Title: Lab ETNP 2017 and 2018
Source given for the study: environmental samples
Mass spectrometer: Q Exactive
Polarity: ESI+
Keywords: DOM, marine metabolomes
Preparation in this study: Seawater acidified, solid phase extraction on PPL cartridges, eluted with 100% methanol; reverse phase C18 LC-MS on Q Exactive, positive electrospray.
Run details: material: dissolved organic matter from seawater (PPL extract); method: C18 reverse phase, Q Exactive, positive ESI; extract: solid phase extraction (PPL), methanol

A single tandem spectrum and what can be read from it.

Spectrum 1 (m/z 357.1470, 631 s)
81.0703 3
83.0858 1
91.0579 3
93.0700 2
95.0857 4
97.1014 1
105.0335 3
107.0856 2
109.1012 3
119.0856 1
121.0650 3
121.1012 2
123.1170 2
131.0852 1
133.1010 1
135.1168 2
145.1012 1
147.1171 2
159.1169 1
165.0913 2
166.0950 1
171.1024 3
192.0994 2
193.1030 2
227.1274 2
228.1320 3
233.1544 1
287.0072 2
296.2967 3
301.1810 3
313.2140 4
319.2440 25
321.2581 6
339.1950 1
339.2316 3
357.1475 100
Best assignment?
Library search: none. Formula: undetermined. By mass alone: 165.0913 C10H13O2+, 159.1169 C12H15+, 147.1171 C11H15+, 135.1168 C10H15+, 133.1010 C10H13+, 131.0852 C10H11+, 123.1170 C9H15+, 121.1012 C9H13+, 121.0650 C8H9O+, 119.0856 C9H11+, 109.1012 C8H13+, 107.0856 C8H11+, 97.1014 C7H13+, 95.0857 C7H11+, 93.0700 C7H9+, 83.0858 C6H11+, 81.0703 C6H9+.
